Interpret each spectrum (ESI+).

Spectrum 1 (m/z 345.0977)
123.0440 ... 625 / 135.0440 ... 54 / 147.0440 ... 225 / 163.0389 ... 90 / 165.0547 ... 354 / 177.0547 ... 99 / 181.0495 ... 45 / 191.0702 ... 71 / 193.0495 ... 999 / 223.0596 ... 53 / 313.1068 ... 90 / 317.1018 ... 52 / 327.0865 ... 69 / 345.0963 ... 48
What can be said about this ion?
C18H17O7+; most likely C18H16O7 as [M+H]+. No structure assigned. It comes off at 2.8 min.
Assigned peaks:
  123.0440: C7H7O2+
  135.0440: C8H7O2+
  147.0440: C9H7O2+
  163.0389: C9H7O3+
  165.0547: C9H9O3+
  177.0547: C10H9O3+
  181.0495: C9H9O4+
  191.0702: C11H11O3+
  193.0495: C10H9O4+
  223.0596: C11H11O5+
  317.1018: C17H17O6+ loss of CO
  327.0865: C18H15O6+ loss of H2O
  345.0963: C18H17O7+ precursor

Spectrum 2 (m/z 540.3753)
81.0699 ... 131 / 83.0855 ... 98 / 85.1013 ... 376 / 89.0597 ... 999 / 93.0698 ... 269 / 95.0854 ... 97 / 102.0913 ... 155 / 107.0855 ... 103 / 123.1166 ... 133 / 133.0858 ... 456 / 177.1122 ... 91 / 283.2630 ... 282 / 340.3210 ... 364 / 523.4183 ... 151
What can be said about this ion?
By mass alone: 123.1166 C9H15+, 107.0855 C8H11+, 102.0913 C5H12NO+, 95.0854 C7H11+, 93.0698 C7H9+, 89.0597 C4H9O2+, 85.1013 C6H13+, 83.0855 C6H11+, 81.0699 C6H9+. Often a marker: 89.0597 (polyethylene glycol unit); isomers are possible. Tentative formulas, best first: C26H54NO10+, score 0.35. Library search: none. It comes off at 6.7 min.

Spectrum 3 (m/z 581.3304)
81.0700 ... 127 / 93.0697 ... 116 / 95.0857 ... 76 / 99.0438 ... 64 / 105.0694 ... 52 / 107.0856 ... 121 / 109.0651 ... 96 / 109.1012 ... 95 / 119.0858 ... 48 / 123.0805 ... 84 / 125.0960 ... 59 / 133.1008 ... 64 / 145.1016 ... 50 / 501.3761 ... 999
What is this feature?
By mass alone: 133.1008 C10H13+, 109.1012 C8H13+, 109.0651 C7H9O+, 107.0856 C8H11+, 105.0694 C8H9+, 95.0857 C7H11+, 93.0697 C7H9+, 81.0700 C6H9+. No formula scored well. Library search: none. It comes off at 7.0 min.

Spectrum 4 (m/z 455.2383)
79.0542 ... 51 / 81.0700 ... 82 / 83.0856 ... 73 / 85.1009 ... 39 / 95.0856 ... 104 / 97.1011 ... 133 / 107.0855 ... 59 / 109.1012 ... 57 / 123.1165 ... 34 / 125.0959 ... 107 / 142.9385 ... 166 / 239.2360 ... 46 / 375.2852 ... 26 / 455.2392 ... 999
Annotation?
By mass alone: 123.1165 C9H15+, 109.1012 C8H13+, 107.0855 C8H11+, 97.1011 C7H13+, 95.0856 C7H11+, 85.1009 C6H13+, 83.0856 C6H11+, 81.0700 C6H9+, 79.0542 C6H7+. No formula scored well. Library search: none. It comes off at 7.7 min.

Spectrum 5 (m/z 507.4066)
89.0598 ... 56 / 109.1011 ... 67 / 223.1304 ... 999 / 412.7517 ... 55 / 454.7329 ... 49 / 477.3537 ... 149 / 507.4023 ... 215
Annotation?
By mass alone: 109.1011 C8H13+, 89.0598 C4H9O2+. No formula scored well. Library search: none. It comes off at 8.4 min.

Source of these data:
Organism listed for the study: Homo sapiens
Instrument: Q Exactive
This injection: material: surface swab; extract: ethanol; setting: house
Project: Homechem LCMS data
